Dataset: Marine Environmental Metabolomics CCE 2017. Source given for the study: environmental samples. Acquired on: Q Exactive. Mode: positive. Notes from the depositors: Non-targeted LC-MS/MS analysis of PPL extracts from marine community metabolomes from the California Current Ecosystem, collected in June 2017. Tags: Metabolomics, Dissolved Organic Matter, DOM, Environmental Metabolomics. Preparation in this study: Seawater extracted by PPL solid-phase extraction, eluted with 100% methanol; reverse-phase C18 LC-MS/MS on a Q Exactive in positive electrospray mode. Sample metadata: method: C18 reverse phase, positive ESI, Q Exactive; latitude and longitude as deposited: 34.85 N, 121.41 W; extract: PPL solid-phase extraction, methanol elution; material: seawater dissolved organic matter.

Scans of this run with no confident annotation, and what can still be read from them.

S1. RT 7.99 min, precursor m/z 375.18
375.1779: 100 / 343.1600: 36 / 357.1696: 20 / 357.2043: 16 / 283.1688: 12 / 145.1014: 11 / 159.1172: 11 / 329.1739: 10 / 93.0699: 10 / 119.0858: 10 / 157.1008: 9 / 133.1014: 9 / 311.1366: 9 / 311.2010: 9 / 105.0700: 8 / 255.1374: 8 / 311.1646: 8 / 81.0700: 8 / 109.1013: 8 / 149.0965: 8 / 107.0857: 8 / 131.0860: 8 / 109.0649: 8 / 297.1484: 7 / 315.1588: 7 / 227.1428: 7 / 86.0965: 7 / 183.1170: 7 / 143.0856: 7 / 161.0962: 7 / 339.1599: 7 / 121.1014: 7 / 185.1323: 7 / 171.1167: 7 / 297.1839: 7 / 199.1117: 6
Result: Small ions: 159.1172 C12H15+, 119.0858 C9H11+, 105.0700 C8H9+, 93.0699 C7H9+, 81.0700 C6H9+. Formula: undetermined. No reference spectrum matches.

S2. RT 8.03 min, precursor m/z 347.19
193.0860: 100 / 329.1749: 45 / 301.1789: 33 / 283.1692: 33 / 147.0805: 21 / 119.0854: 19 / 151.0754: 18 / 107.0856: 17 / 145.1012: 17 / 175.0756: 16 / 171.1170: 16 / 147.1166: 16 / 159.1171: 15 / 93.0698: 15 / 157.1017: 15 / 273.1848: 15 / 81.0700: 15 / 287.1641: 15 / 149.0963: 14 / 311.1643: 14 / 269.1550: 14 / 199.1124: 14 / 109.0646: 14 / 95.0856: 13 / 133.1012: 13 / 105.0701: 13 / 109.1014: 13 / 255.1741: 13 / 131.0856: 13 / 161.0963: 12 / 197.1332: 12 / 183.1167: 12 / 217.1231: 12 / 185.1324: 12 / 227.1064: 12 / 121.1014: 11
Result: Reads as calcium adduct ion (CaC16H34NO2Cl+). Estimated probability 0.51.

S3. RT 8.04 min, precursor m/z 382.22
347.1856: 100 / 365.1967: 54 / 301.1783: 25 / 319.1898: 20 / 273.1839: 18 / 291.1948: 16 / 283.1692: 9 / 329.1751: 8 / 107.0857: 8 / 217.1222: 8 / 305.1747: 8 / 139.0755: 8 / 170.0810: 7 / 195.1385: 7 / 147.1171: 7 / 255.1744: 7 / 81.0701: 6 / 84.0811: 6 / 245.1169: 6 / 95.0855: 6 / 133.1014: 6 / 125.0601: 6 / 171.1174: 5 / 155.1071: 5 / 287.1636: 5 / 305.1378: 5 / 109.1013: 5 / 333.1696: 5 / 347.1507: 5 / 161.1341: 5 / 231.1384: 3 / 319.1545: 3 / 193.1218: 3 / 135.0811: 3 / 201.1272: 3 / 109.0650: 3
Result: Small ions: 170.0810 C8H12NO3+, 147.1171 C11H15+, 107.0857 C8H11+, 84.0811 C5H10N+, 81.0701 C6H9+. Formula: undetermined. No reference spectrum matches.
